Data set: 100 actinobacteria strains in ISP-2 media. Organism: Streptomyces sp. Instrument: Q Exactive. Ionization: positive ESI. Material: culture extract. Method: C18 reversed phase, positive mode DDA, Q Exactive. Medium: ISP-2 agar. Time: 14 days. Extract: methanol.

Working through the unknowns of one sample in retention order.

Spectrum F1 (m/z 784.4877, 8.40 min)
strong (>30%): 129.102 [C6H13N2O+] 379.333 [C23H43N2O2+]
medium (5-30%): 100.076 [C5H10NO+] 155.082 [C7H11N2O2+] 156.102 [C8H14NO2+] 332.125 [C16H18N3O5+] 361.322 [C23H41N2O+] 380.336 397.343 [C23H45N2O3+] 406.163
Interpretation: Tentative composition C42H66N5O9+. Likely class: Carboxylic acids and derivatives.

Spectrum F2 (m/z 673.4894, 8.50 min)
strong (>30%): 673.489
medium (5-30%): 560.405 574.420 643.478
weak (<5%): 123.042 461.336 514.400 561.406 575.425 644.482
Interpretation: Losses from the precursor: CH2O to 643.478. Formula: undetermined. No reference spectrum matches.

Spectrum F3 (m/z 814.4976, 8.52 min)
strong (>30%): 100.076 [C5H10NO+] 142.087 [C7H12NO2+] 145.097 [C6H13N2O2+] 332.125 [C16H18N3O5+] 423.359 [C25H47N2O3+]
medium (5-30%): 171.077 [C7H11N2O3+] 279.269 [C19H35O+] 350.135 [C16H20N3O6+] 392.146 [C18H22N3O7+] 424.362
Interpretation: Ion C43H68N5O10+, likely [M+H]+ of C43H67N5O10; structure open.
Candidates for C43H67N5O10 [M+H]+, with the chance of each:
  38% Nocardimicin F, CCCCCCCCCCCCCCCC(OC(=O)C(CCCCN(O)C(C)=O)NC(=O)c1coc(-c2ccccc2O)n1)C(C)C(=O)NC1CCCCN(O)C1=O
  62% other

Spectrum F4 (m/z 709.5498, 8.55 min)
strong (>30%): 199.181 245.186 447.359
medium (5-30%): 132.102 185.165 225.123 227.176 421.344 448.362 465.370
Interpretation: Fragments with one fitting formula: 132.102 C6H14NO2+. Formula candidates: C37H78N2O8P+ 0.35. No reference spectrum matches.

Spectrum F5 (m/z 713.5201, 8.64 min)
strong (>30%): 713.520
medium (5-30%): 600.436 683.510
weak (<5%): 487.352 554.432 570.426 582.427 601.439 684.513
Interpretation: Losses from the precursor: CH2O to 683.510. Formula candidates: C41H69N4O6+ 0.10. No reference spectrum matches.

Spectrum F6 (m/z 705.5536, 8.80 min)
strong (>30%): 231.171 [C11H23N2O3+] 447.395 [C28H51N2O2+] 475.390 [C29H51N2O3+]
medium (5-30%): 185.165 [C10H21N2O+] 186.149 [C10H20NO2+] 199.181 [C11H23N2O+] 227.176 [C12H23N2O2+] 448.398 476.392 492.416 [C29H54N3O3+]
Interpretation: Ion C40H73N4O6+, likely [M+H]+ of C40H72N4O6; structure open. Likely class: Carboxylic acids and derivatives.

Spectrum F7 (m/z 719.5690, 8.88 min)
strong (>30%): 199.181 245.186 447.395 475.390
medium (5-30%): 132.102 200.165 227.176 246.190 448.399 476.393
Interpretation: Formula candidates: C39H80N2O7P+ 0.52. The first would be C39H79N2O7P as [M+H]+. If C39H80N2O7P+: fragment formulas: 475.390 C27H56O4P+, 447.395 C26H56O3P+, 245.186 C12H25N2O3+, 227.176 C12H23N2O2+, 200.165 C11H22NO2+, 199.181 C11H23N2O+, 132.102 C6H14NO2+. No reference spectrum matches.

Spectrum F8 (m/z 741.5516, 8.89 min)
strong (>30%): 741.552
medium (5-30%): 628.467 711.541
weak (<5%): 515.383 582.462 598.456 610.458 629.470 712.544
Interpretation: Losses from the precursor: CH2O to 711.541. Formula candidates: C41H78N2O7P+ 0.29; C43H73N4O6+ 0.27. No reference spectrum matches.
